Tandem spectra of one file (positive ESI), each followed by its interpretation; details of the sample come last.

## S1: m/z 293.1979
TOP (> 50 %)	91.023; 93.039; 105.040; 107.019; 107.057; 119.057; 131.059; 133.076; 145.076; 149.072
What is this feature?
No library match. No formula scored well. By mass alone: 145.076 C9H9N2+, 133.076 C8H9N2+. Retention 3.7 min.

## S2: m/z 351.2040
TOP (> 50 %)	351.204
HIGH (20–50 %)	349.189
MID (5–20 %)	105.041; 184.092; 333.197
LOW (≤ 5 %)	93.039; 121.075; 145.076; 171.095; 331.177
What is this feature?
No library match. No formula scored well. By mass alone: 145.076 C9H9N2+. Retention 3.7 min.

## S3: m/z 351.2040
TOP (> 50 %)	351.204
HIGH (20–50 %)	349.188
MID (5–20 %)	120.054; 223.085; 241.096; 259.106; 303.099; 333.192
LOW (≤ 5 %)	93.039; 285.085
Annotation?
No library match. No formula scored well. Mass differences fit H2O to 333.192. Retention 3.7 min.

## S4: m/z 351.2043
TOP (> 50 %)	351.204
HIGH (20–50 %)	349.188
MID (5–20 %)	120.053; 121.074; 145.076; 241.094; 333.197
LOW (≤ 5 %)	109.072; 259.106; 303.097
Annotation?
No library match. No formula scored well. By mass alone: 145.076 C9H9N2+. Retention 3.8 min.

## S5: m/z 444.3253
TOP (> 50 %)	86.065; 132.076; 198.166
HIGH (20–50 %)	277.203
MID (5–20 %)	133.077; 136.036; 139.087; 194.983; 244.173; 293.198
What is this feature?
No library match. No formula scored well. By mass alone: 139.087 C7H11N2O+. Retention 3.8 min.

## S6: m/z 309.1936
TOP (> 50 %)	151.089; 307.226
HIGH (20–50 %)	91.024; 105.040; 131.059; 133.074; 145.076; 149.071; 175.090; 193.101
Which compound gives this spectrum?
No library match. No formula scored well. By mass alone: 145.076 C9H9N2+. Retention 3.8 min.

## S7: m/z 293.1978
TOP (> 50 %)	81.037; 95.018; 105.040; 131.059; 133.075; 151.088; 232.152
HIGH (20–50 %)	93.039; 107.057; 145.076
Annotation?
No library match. No formula scored well. By mass alone: 145.076 C9H9N2+. Retention 3.8 min.

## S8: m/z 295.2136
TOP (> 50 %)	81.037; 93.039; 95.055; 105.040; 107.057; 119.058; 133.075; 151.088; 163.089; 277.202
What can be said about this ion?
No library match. No formula scored well. Mass differences fit H2O to 277.202. By mass alone: 133.075 C8H9N2+. Retention 3.8 min.

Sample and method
Organism or sample type: Clitocybe salmonilamella
Instrument: impact HD
Material: mushroom fruiting body tissue
Setting: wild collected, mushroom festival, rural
Extract: methanol
Dataset: Mount Pisgah Mushrooms 2019 Samples
Repository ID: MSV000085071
